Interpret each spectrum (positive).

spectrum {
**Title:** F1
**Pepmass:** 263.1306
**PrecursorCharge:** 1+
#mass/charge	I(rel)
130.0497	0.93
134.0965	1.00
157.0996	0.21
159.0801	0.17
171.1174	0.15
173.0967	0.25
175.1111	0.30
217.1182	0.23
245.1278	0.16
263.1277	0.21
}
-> Small ions: 171.1174 C13H15+, 134.0965 C9H12N+. tR 0.7 min.

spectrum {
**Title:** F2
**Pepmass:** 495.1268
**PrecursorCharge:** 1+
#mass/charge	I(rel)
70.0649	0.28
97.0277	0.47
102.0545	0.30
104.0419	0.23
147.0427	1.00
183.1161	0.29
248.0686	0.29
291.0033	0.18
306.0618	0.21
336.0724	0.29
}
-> Small ions: 102.0545 C4H8NO2+, 70.0649 C4H8N+. Often a marker: 70.0649 (proline immonium); isomers are possible. tR 1.6 min.

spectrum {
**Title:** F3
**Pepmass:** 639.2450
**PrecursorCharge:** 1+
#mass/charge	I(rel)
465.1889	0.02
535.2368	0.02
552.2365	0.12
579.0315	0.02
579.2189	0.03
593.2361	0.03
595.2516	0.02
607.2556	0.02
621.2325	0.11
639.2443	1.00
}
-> Best ion formula, uncertain: C35H35N4O8+. Estimated probability 0.52. tR 3.7 min.
Peaks: 639.2443 = C35H35N4O8+ precursor; 621.2325 = C35H33N4O7+; 595.2516 = C34H35N4O6+; 593.2361 = C34H33N4O6+; 579.2189 = C33H31N4O6+; 535.2368 = C34H33NO5+•

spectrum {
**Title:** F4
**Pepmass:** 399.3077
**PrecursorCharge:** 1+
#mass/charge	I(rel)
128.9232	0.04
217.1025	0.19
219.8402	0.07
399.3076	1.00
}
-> Best ion formula, uncertain: C21H44NaO5+. Estimated probability 0.51. tR 6.8 min.
Peaks: 399.3076 = C21H44NaO5+ precursor; 217.1025 = C8H18NaO5+
Structure candidates for C21H44O5 [M+Na]+, most likely first: 2-[2-[2-(2-tridecoxyethoxy)ethoxy]ethoxy]ethanol, CCCCCCCCCCCCCOCCOCCOCCOCCO: 48%; not listed: 52%

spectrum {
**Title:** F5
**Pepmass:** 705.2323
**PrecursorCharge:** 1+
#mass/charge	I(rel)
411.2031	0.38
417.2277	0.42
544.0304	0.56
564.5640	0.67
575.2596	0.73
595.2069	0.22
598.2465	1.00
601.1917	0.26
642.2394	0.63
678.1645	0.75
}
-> Ion formula C37H38KN4O8+; adduct and structure open. Another ion of the same compound would help confirm this. tR 5.1 min.

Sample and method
Sample origin: Thapsia garganica
Preparation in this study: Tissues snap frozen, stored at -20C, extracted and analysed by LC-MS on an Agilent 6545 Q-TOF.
Project: Thapsia Chemical Defense
